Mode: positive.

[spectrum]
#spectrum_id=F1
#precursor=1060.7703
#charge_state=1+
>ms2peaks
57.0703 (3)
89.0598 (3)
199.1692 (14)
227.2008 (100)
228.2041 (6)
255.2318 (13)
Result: Ion C54H110NO18+, likely [M+NH4]+ of C54H106O18; structure open. Eluted at 544 s.
Assigned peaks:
  255.2318 C16H31O2+
  227.2008 C14H27O2+
  199.1692 C12H23O2+
Candidates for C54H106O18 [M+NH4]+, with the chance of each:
  CCCCCCCCCCCC(=O)OCCOCCOCCOCCOCCOCCOCCOCCOCCOCCOCCOCCOCCOCCOCCOC(=O)CCCCCCCCCCC (in silico): 0.12
  CCCCCCCCCCCCCC(=O)OCCOCCOCCOCCOCCOCCOCCOCCOCCOCCOCCOCCOCCOCCOCCOC(=O)CCCCCCCCC (in silico): 0.05
  not listed: 0.83

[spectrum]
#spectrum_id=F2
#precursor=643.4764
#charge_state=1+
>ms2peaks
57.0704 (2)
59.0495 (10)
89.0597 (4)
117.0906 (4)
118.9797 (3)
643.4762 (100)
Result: Ion formula probably C34H68NaO9+. This ion alone may not settle the call. Eluted at 545 s.
Assigned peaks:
  643.4762 precursor
  117.0906 C6H13O2+
  59.0495 C3H7O+
  57.0704 C4H9+

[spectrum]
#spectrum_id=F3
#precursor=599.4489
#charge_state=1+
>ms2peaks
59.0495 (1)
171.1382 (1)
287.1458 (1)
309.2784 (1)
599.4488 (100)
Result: Ion formula probably C32H64NaO8+. A better scan would help confirm this. Eluted at 545 s.
Assigned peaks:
  599.4488 precursor
  309.2784 C20H37O2+
  287.1458 C12H24NaO6+
  171.1382 C10H19O2+
  59.0495 C3H7O+

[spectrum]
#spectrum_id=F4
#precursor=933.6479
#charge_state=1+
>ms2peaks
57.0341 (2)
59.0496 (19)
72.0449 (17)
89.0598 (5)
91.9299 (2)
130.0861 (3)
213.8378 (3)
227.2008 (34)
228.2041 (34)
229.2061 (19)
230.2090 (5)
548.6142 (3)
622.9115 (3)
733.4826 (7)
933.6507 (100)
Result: Tentatively CCCCCCCCCCCC(=O)OCCOCCOCCOCCOCCOCCOCCOCCOCCOCCOCCOCCOC(=O)CCCCCCCCCCC or a related isomer (C48H94O15, [M+Na]+). Eluted at 549 s.

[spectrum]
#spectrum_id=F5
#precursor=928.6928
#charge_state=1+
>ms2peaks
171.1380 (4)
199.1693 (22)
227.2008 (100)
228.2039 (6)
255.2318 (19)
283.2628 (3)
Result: Tentatively CCCCCCCCCCCC(=O)OCCOCCOCCOCCOCCOCCOCCOCCOCCOCCOCCOCCOC(=O)CCCCCCCCCCC or a related isomer (C48H94O15, [M+NH4]+). Eluted at 550 s.
Assigned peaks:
  255.2318 C16H31O2+
  227.2008 C14H27O2+
  199.1693 C12H23O2+
  171.1380 C10H19O2+
Candidates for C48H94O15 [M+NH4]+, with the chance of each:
  CCCCCCCCCCCC(=O)OCCOCCOCCOCCOCCOCCOCCOCCOCCOCCOCCOCCOC(=O)CCCCCCCCCCC: 0.54
  CCCCCCCCCCCCCC(=O)OCCOCCOCCOCCOCCOCCOCCOCCOCCOCCOCCOCCOC(=O)CCCCCCCCC (in silico): 0.05
  not listed: 0.41

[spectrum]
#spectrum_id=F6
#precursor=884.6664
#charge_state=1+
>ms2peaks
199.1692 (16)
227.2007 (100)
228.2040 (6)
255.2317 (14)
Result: Ion C46H94NO14+, likely [M+NH4]+ of C46H90O14; structure open. Eluted at 552 s.
Assigned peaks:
  255.2317 C16H31O2+
  227.2007 C14H27O2+
  199.1692 C12H23O2+
Candidates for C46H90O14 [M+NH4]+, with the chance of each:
  CCCCCCCCCCCC(=O)OCCOCCOCCOCCOCCOCCOCCOCCOCCOCCOCCOC(=O)CCCCCCCCCCC: 0.30
  CCCCCCCCCCCCCC(=O)OCCOCCOCCOCCOCCOCCOCCOCCOCCOCCOCCOC(=O)CCCCCCCCC (in silico): 0.08
  not listed: 0.62

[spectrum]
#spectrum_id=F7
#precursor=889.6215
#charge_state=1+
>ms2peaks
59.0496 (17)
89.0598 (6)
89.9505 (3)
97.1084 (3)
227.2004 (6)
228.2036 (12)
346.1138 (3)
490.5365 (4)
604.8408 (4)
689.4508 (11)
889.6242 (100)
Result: Ion formula probably C46H90NaO14+. A better scan would help confirm this. Eluted at 552 s.

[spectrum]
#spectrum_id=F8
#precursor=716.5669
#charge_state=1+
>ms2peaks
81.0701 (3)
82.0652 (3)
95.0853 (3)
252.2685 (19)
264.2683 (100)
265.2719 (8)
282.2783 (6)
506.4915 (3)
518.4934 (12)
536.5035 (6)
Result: Likely the lipid HexCer 34:1;O3 (C40H77NO9, [M+H]+). Eluted at 553 s.
Assigned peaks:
  536.5035 C34H66NO3+ (loss of C6H12O6)
  518.4934 C34H64NO2+ (loss of C6H14O7)
  282.2783 C18H36NO+
  264.2683 C18H34N+
  252.2685 C17H34N+

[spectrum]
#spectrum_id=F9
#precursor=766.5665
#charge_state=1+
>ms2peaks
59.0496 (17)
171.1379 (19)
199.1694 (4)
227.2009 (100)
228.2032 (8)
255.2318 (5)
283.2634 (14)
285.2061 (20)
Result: Small ions: 171.1379 C10H19O2+, 59.0496 C3H7O+. Formula: undetermined. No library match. Eluted at 553 s.

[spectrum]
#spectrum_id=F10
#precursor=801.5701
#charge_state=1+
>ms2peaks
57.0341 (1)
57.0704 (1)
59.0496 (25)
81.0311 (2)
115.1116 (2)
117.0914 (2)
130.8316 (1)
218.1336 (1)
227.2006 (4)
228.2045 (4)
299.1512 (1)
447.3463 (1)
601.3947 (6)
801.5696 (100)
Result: Tentatively CCCCCCCCCCCCCCCC(=O)OCCOCCOCCOCCOCCOCCOCCOCCOCCOC(=O)CCCCCCC or a related isomer (C42H82O12, [M+Na]+). This ion alone may not settle the call. Eluted at 554 s.
Assigned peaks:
  801.5696 precursor
  227.2006 C14H27O2+
  117.0914 C6H13O2+
  115.1116 C7H15O+
  81.0311 C3H6NaO+
  59.0496 C3H7O+
  57.0704 C4H9+
  57.0341 C3H5O+

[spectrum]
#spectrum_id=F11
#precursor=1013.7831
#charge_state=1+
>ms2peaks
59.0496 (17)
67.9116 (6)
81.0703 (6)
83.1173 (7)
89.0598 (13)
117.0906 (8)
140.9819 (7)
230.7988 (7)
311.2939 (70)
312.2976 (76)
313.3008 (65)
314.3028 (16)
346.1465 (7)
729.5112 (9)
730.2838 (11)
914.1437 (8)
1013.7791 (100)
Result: Small ions: 89.0598 C4H9O2+, 81.0703 C6H9+, 59.0496 C3H7O+. Often a marker: 89.0598 (polyethylene glycol unit); isomers are possible. Formula: undetermined. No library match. Eluted at 555 s.

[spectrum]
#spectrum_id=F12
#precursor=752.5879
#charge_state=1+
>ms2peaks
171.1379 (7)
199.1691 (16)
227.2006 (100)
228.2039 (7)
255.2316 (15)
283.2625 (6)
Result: Tentatively CCCCCCCCCCCC(=O)OCCOCCOCCOCCOCCOCCOCCOCCOC(=O)CCCCCCCCCCC or a related isomer (C40H78O11, [M+NH4]+). Likely class: Glycerolipids. Eluted at 559 s.
Assigned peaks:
  283.2625 C18H35O2+
  255.2316 C16H31O2+
  227.2006 C14H27O2+
  199.1691 C12H23O2+
  171.1379 C10H19O2+
Candidates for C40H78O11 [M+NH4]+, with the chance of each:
  CCCCCCCCCCCC(=O)OCCOCCOCCOCCOCCOCCOCCOCCOC(=O)CCCCCCCCCCC: 0.52
  CCCCCCCCCCCCCC(=O)OCCOCCOCCOCCOCCOCCOCCOCCOC(=O)CCCCCCCCC (in silico): 0.06
  not listed: 0.42

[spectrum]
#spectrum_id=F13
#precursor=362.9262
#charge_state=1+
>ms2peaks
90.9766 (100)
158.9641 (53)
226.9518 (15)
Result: Probably not a sample metabolite as such: salt cluster ion, C5H5O10Na6+. Eluted at 559 s.

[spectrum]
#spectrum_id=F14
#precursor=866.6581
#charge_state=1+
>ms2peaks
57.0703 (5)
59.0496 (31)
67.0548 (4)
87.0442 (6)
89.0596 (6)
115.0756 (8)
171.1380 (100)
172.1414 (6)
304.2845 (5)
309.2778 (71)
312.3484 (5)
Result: Small ions: 171.1380 C10H19O2+, 115.0756 C6H11O2+, 89.0596 C4H9O2+, 87.0442 C4H7O2+, 59.0496 C3H7O+, 57.0703 C4H9+. Formula: undetermined. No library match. Eluted at 559 s.

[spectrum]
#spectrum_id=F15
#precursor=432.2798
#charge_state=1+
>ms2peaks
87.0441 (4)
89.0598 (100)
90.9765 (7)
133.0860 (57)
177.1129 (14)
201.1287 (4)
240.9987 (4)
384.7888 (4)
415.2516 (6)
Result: Likely Nonaethylene glycol, OCCOCCOCCOCCOCCOCCOCCOCCOCCO (C18H38O10, [M+NH4]+). Likely class: Organooxygen compounds. Eluted at 562 s.
Assigned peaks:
  177.1129 C8H17O4+ (piece *CCOCCOCCOCCO)
  89.0598 C4H9O2+ (piece *CCOCCO)
Candidates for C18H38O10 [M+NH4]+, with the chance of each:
  Nonaethylene glycol, OCCOCCOCCOCCOCCOCCOCCOCCOCCO: 0.87
  not listed: 0.13

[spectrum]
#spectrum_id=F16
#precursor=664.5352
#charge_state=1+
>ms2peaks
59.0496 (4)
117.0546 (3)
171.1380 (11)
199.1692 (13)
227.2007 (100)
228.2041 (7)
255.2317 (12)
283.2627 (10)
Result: Tentatively CCCCCCCCCCCCCCCC(=O)OCCOCCOCCOCCOCCOCCOC(=O)CCCCCCC or a related isomer (C36H70O9, [M+NH4]+). Eluted at 564 s.
Assigned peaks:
  283.2627 C18H35O2+
  255.2317 C16H31O2+
  227.2007 C14H27O2+
  199.1692 C12H23O2+
  171.1380 C10H19O2+
  59.0496 C3H7O+
Candidates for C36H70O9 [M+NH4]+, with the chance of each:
  CCCCCCCCCCCCCCCC(=O)OCCOCCOCCOCCOCCOCCOC(=O)CCCCCCC: 0.29
  CCCCCCCCCCCC(=O)OCCOCCOCCOCCOCCOCCOC(=O)CCCCCCCCCCC: 0.28
  CCCCCCCCCCCCCC(=O)OCCOCCOCCOCCOCCOCCOC(=O)CCCCCCCCC (in silico): 0.04
  not listed: 0.39

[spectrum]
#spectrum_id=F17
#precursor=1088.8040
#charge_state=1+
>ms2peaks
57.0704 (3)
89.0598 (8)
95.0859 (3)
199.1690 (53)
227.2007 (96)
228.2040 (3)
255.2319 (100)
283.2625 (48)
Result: Ion formula probably C56H114NO18+. Eluted at 564 s.
Assigned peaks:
  283.2625 C18H35O2+
  255.2319 C16H31O2+
  227.2007 C14H27O2+
  199.1690 C12H23O2+
  89.0598 C4H9O2+
Candidates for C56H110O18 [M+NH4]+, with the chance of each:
  CCCCCCCCCCCCCC(=O)OCCOCCOCCOCCOCCOCCOCCOCCOCCOCCOCCOCCOCCOCCOCCOC(=O)CCCCCCCCCCC (in silico): 0.18
  not listed: 0.82

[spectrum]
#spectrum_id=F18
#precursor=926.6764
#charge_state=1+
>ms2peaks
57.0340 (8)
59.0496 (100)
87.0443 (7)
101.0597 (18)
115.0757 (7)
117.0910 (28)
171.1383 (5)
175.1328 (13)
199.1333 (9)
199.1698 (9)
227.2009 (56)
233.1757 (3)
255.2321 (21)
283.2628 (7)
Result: Small ions: 171.1383 C10H19O2+, 117.0910 C6H13O2+, 115.0757 C6H11O2+, 101.0597 C5H9O2+, 87.0443 C4H7O2+, 59.0496 C3H7O+, 57.0340 C3H5O+. Formula: undetermined. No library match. Eluted at 566 s.

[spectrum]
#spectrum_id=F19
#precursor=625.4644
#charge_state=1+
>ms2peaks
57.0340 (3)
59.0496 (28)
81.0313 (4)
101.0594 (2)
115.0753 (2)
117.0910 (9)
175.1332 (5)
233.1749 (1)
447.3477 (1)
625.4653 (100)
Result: Tentatively CCCCCCCCCCCCCCCC(=O)OCCOCCOCCOCCOCCOC(=O)CCCCCCC or a related isomer (C34H66O8, [M+Na]+). Likely class: Fatty Acyls. This ion alone may not settle the call. Eluted at 566 s.
Assigned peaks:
  625.4653 precursor
  175.1332 C9H19O3+
  117.0910 C6H13O2+
  115.0753 C6H11O2+
  101.0594 C5H9O2+
  81.0313 C3H6NaO+
  59.0496 C3H7O+
  57.0340 C3H5O+

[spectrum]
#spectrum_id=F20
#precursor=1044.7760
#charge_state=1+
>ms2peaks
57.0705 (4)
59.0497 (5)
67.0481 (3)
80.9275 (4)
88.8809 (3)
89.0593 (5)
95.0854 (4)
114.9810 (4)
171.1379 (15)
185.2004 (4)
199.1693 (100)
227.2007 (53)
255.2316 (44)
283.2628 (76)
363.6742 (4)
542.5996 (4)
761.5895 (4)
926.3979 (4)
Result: Small ions: 171.1379 C10H19O2+, 89.0593 C4H9O2+. Formula: undetermined. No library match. Eluted at 567 s.

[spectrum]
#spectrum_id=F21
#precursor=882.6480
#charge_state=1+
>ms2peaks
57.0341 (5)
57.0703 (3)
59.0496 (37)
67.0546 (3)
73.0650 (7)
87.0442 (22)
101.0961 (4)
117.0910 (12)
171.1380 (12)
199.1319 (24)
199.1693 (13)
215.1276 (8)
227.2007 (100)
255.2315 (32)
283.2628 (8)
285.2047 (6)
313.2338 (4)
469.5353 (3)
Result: Small ions: 171.1380 C10H19O2+, 117.0910 C6H13O2+, 87.0442 C4H7O2+, 73.0650 C4H9O+, 59.0496 C3H7O+. Formula: undetermined. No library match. Eluted at 568 s.

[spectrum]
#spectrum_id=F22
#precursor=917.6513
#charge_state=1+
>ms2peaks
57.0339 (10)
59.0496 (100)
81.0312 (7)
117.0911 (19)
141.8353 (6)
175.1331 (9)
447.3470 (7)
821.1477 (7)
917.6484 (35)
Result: Small ions: 117.0911 C6H13O2+, 59.0496 C3H7O+, 57.0339 C3H5O+. Formula: undetermined. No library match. Eluted at 568 s.

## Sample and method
Species: Homo sapiens
MS platform: Q Exactive
Study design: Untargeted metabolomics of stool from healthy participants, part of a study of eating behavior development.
Extract: ethanol-water (9:1)
Clinical group: healthy
Method: C18 RP-UHPLC, Q Exactive, positive mode
Material: stool
Dataset: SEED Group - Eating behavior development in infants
